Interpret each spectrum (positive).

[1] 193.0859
MZ=193.086 | int=100 | annotation=precursor; MZ=188.966 | int=5; MZ=182.079 | int=7; MZ=175.100 | int=4; MZ=174.975 | int=16; MZ=162.069 | int=25; MZ=161.061 | int=71 | annotation=C10H9O2+ (loss of CH4O); MZ=153.909 | int=5; MZ=133.062 | int=30; MZ=131.048 | int=8 | annotation=C9H7O+ (loss of C2H6O2); MZ=115.059 | int=8; MZ=105.072 | int=22 | annotation=C8H9+ (loss of C3H4O3); MZ=91.059 | int=5
-> Likely formula C11H12O3 ([M+H]+, ion C11H13O3+). This scan alone may not settle the call. Confidence 0.81. RT 2.6 min.
Candidates for C11H12O3 [M+H]+, with the chance of each: methyl 4-methoxycinnamate, COC(=O)C=Cc1ccc(OC)cc1 (0.23); methyl 5-oxotetracyclo[4.3.0.02,4.03,8]nonane-4-carboxylate, COC(=O)C12C(=O)C3CC4CC3C1C42 (0.03); none of these (0.74)

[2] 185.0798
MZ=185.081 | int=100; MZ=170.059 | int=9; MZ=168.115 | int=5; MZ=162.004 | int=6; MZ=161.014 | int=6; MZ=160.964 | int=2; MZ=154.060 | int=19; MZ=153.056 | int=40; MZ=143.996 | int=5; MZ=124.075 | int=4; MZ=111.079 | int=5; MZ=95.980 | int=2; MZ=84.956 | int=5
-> Likely formula C9H12O4 ([M+H]+, ion C9H13O4+). RT 2.6 min.

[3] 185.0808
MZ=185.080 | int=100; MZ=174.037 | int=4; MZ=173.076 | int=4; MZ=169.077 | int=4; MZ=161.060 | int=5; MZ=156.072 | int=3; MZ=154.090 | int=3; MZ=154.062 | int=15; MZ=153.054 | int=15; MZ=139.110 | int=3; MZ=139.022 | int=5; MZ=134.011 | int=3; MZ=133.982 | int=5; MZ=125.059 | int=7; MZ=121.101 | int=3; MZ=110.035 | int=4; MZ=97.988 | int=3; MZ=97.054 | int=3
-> Likely formula C9H12O4 ([M+H]+, ion C9H13O4+). RT 2.6 min.

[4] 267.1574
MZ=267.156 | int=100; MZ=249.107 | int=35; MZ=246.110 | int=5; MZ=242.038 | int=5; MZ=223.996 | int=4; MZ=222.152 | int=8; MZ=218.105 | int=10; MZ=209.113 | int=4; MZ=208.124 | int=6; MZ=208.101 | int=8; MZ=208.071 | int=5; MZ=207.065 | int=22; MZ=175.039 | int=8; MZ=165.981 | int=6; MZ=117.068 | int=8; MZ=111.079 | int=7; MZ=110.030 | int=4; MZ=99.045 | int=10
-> The ion is C13H24NaO4+. This scan alone may not settle the call. RT 2.6 min.

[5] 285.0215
MZ=285.020 | int=78 | annotation=precursor; MZ=283.155 | int=21; MZ=281.050 | int=5; MZ=251.163 | int=5; MZ=209.161 | int=5; MZ=209.122 | int=5; MZ=191.971 | int=5; MZ=169.079 | int=5; MZ=162.101 | int=4; MZ=157.016 | int=19; MZ=156.011 | int=100 | annotation=C6H6NO2S+ (piece *S(=O)(=O)c1ccc(N)cc1); MZ=130.014 | int=5; MZ=123.040 | int=6; MZ=109.051 | int=4; MZ=108.043 | int=13; MZ=102.063 | int=4
-> [M+H]+ of C10H9ClN4O2S, probably Sulfachloropyridazine, Nc1ccc(S(=O)(=O)Nc2ccc(Cl)nn2)cc1. Class: Benzene and substituted derivatives. Confidence 0.75. RT 2.7 min.
Candidates for C10H9ClN4O2S [M+H]+, with the chance of each: Sulfachloropyridazine, Nc1ccc(S(=O)(=O)Nc2ccc(Cl)nn2)cc1 (0.75); Sulfaclozine, Nc1ccc(S(=O)(=O)Nc2cncc(Cl)n2)cc1 (0.15); none of these (0.10)

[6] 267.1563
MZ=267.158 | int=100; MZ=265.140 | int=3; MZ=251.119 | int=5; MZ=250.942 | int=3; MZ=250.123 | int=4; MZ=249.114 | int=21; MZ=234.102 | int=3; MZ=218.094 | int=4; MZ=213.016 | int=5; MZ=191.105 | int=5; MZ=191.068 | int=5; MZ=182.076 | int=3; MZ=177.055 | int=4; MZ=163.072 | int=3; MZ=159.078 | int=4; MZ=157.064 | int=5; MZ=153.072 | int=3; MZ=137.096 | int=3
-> The ion is C13H24NaO4+. This scan alone may not settle the call. RT 2.7 min.

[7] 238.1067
MZ=238.108 | int=24 | annotation=precursor; MZ=222.117 | int=6; MZ=221.100 | int=5; MZ=220.103 | int=7; MZ=219.056 | int=4; MZ=201.085 | int=4; MZ=193.103 | int=8; MZ=192.165 | int=5; MZ=192.102 | int=100 | annotation=C11H14NO2+ (loss of CH2O2); MZ=177.129 | int=6; MZ=166.086 | int=8 | annotation=C9H12NO2+ (loss of C3H4O2); MZ=123.047 | int=7; MZ=121.082 | int=6; MZ=120.081 | int=34 | annotation=C8H10N+; MZ=97.064 | int=5 | annotation=C6H9O+; MZ=85.067 | int=4
-> Tentatively N-lactoyl-phenylalanine, CC(O)C(=O)NC(Cc1ccccc1)C(=O)O or a related isomer (C12H15NO4, [M+H]+). Class: Carboxylic acids and derivatives. This scan alone may not settle the call. Confidence 0.59. RT 2.8 min.
Candidates for C12H15NO4 [M+H]+, with the chance of each: N-lactoyl-phenylalanine, CC(O)C(=O)NC(Cc1ccccc1)C(=O)O (0.29); 3-hydroxypropionyl phenylalanine, O=C(CCO)NC(Cc1ccccc1)C(=O)O (0.05); none of these (0.66)

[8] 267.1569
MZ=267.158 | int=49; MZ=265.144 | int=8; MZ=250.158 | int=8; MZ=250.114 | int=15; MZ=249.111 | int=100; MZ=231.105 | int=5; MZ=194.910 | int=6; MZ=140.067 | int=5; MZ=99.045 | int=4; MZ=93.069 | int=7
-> The ion is C13H24NaO4+. This scan alone may not settle the call. Much of the strong signal is not assigned to this ion. RT 2.8 min.

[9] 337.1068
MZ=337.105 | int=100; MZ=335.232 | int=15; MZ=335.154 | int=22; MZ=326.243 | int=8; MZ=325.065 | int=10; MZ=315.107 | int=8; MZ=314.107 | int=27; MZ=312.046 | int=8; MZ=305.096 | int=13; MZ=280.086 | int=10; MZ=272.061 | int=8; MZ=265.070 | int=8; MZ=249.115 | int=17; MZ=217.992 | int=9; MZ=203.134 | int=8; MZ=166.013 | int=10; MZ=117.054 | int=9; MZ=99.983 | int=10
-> Small ions: 117.054 C5H9O3+. No confident formula. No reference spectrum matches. RT 2.8 min.

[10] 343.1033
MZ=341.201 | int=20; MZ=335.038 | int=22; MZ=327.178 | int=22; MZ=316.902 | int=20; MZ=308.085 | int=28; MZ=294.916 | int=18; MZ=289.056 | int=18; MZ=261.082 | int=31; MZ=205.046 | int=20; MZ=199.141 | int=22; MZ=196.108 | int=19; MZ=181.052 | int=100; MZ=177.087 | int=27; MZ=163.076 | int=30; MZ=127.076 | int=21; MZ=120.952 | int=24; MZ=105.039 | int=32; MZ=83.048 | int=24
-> Best ion formula, uncertain: C15H19O9+. This scan alone may not settle the call. Much of the strong signal is not assigned to this ion. RT 2.9 min.

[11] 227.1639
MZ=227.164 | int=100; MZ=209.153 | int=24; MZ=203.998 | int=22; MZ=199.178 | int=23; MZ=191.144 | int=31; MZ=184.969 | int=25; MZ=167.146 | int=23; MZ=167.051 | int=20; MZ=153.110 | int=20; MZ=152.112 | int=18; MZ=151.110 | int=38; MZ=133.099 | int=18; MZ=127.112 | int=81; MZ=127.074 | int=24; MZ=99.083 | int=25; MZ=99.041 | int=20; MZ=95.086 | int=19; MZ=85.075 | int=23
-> Best ion formula, uncertain: C13H23O3+. Much of the strong signal is not assigned to this ion. RT 2.9 min.

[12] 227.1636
MZ=227.164 | int=59 | annotation=precursor; MZ=210.160 | int=17; MZ=209.153 | int=100 | annotation=C13H21O2+ (loss of H2O); MZ=191.141 | int=17 | annotation=C13H19O+ (loss of 2 H2O); MZ=189.063 | int=10; MZ=173.136 | int=13; MZ=169.122 | int=19 | annotation=C10H17O2+ (loss of C3H6O); MZ=168.148 | int=9; MZ=167.142 | int=7 | annotation=C11H19O+ (loss of C2H4O2); MZ=154.124 | int=11; MZ=151.112 | int=15 | annotation=C10H15O+ (loss of C3H8O2); MZ=149.134 | int=8 | annotation=C11H17+ (loss of C2H6O3); MZ=146.102 | int=9; MZ=133.099 | int=14 | annotation=C10H13+ (loss of C3H10O3); MZ=127.113 | int=8 | annotation=C8H15O+; MZ=125.099 | int=37; MZ=113.962 | int=7; MZ=95.085 | int=10 | annotation=C7H11+
-> Likely formula C13H22O3 ([M+H]+, ion C13H23O3+). Confidence 0.71. RT 3.0 min.

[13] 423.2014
MZ=406.187 | int=6; MZ=405.192 | int=22 | annotation=C22H29O7+ (loss of H2O); MZ=388.177 | int=4; MZ=387.179 | int=10 | annotation=C22H27O6+ (loss of 2 H2O); MZ=355.153 | int=16 | annotation=C21H23O5+ (loss of CH8O3); MZ=237.113 | int=4 | annotation=C13H17O4+; MZ=233.119 | int=5 | annotation=C14H17O3+; MZ=219.100 | int=6 | annotation=C13H15O3+; MZ=193.085 | int=22 | annotation=C11H13O3+; MZ=179.074 | int=7; MZ=168.071 | int=12; MZ=167.071 | int=100 | annotation=C9H11O3+; MZ=163.075 | int=5 | annotation=C10H11O2+
-> Tentatively 5,5'-Dimethoxysecoisolariciresinol, COc1cc(CC(CO)C(CO)Cc2cc(OC)c(O)c(OC)c2)cc(OC)c1O (C22H30O8, [M+H]+). Confidence 0.55. RT 3.0 min.
Candidates for C22H30O8 [M+H]+, with the chance of each: 5,5'-Dimethoxysecoisolariciresinol, COc1cc(CC(CO)C(CO)Cc2cc(OC)c(O)c(OC)c2)cc(OC)c1O (0.55); none of these (0.45)

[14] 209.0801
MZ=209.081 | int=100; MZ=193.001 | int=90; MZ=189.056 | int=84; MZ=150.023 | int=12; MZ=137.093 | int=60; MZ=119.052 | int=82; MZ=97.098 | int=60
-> The ion is C11H13O4+. This scan alone may not settle the call. Much of the strong signal is not assigned to this ion. RT 3.1 min.

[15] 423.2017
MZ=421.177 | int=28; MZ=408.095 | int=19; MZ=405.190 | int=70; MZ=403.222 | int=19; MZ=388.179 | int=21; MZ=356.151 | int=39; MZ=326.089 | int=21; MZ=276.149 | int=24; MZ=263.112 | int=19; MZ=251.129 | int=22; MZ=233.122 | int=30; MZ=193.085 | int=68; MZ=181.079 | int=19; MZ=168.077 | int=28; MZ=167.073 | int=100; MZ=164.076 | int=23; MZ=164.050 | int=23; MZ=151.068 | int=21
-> Precursor loses H2O to 405.190. No confident formula. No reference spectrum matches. RT 3.1 min.

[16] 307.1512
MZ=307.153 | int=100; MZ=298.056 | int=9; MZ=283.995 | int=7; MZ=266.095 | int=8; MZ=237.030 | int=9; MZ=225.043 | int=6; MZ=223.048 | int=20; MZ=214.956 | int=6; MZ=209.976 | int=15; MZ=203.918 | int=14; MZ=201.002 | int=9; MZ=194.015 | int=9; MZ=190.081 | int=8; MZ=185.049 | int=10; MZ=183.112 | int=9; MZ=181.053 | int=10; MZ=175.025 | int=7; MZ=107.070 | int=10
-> Small ions: 107.070 C4H11O3+. No confident formula. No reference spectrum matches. RT 3.2 min.

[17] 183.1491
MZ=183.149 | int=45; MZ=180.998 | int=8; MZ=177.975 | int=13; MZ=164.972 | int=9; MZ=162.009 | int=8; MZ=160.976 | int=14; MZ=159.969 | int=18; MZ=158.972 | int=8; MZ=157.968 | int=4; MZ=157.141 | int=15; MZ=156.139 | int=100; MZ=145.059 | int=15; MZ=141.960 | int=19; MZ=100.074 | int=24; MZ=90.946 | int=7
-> The ion is C10H19N2O+. This scan alone may not settle the call. RT 3.2 min.

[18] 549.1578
MZ=549.158 | int=100 | annotation=precursor; MZ=547.287 | int=4; MZ=546.340 | int=2; MZ=529.291 | int=2; MZ=517.288 | int=2; MZ=445.685 | int=3; MZ=441.131 | int=2; MZ=403.277 | int=2; MZ=357.044 | int=2; MZ=338.113 | int=5; MZ=337.102 | int=13; MZ=313.056 | int=2; MZ=288.121 | int=3; MZ=285.064 | int=4 | annotation=C12H13O8+; MZ=226.053 | int=2; MZ=204.017 | int=2; MZ=181.049 | int=3; MZ=170.064 | int=3
-> Likely formula C24H30O13 ([M+Na]+, ion C24H30NaO13+). Another ion of the same compound would help confirm this. Confidence 0.72. RT 3.3 min.

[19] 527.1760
MZ=525.499 | int=6; MZ=525.292 | int=6; MZ=511.311 | int=8; MZ=470.973 | int=7; MZ=468.234 | int=6; MZ=425.843 | int=6; MZ=420.867 | int=6; MZ=386.232 | int=6; MZ=343.107 | int=29; MZ=320.957 | int=6; MZ=274.145 | int=9; MZ=241.071 | int=6 | annotation=C11H13O6+; MZ=199.062 | int=7 | annotation=C9H11O5+; MZ=185.081 | int=22 | annotation=C9H13O4+; MZ=182.053 | int=10; MZ=181.050 | int=100 | annotation=C9H9O4+; MZ=149.058 | int=6; MZ=132.042 | int=6
-> Best ion formula, uncertain: C24H31O13+. Confidence 0.63. RT 3.3 min.
Candidates for C24H30O13 [M+H]+, with the chance of each: COc1cc(C(=O)OCC2OC(Oc3cc(OC)c(OC)c(OC)c3)C(O)C(O)C2O)cc(OC)c1O (0.20); none of these (0.80)

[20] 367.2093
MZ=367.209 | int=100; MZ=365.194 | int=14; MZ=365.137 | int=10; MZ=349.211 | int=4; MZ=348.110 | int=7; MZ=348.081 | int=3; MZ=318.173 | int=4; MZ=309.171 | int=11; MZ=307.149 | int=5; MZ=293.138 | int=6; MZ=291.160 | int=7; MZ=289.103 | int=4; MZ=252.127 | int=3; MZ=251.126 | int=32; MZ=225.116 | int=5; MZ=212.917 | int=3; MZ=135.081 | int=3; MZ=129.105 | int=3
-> Best ion formula, uncertain: C18H32NaO6+. Another ion of the same compound would help confirm this. RT 3.3 min.

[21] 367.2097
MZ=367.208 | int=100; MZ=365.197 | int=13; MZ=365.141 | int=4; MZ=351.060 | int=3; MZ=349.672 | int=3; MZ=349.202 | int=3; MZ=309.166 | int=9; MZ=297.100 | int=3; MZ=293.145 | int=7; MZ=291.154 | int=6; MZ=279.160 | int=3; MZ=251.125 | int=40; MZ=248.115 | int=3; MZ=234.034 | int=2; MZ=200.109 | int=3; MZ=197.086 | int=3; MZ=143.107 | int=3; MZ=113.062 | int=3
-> Small ions: 113.062 C6H9O2+. Formula candidates: C15H31N2O8+, score 0.17. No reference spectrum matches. RT 3.4 min.

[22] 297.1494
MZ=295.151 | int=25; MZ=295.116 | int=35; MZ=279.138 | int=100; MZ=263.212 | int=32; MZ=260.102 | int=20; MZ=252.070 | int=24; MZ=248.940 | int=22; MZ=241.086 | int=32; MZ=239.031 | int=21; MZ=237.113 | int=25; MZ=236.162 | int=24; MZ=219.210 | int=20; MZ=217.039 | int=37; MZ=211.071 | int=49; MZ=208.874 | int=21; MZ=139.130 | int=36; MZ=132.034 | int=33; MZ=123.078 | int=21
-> Best ion formula, uncertain: C19H21O3+. This scan alone may not settle the call. Much of the strong signal is not assigned to this ion. RT 3.4 min.

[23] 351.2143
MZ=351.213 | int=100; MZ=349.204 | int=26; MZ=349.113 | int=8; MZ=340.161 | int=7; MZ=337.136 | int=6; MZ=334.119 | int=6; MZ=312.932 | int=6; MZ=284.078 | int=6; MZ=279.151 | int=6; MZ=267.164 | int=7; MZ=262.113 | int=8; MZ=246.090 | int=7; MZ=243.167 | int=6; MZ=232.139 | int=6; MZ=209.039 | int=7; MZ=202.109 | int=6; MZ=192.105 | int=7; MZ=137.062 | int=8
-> Best ion formula, uncertain: C18H32NaO5+. This spectrum alone may not be enough to confirm it. RT 3.5 min.

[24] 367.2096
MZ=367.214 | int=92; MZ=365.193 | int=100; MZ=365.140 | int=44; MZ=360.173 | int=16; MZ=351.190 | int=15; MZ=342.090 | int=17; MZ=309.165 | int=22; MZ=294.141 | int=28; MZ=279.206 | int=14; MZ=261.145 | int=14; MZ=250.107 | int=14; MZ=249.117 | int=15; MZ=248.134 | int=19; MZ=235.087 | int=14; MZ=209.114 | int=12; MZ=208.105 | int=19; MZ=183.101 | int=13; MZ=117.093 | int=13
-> Small ions: 117.093 C6H13O2+. No confident formula. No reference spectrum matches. RT 3.5 min.

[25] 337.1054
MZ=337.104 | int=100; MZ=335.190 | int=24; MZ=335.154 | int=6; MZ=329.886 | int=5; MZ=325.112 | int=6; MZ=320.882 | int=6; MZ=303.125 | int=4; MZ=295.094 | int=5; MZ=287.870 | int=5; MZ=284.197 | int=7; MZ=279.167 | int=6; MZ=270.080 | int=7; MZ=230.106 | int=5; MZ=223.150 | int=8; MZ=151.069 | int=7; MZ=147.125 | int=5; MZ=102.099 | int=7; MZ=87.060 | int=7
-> Precursor loses C2H2O to 295.094. Small ions: 147.125 C5H15N4O+. No confident formula. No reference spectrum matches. RT 3.5 min.

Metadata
Organism: Homo sapiens
Acquired on: maXis
This injection: method: C18 reverse phase, ESI positive, maXis; extract: ethanol-water 1:1; clinical group: healthy; material: facial skin swab
Data set: Shiseido skin samples
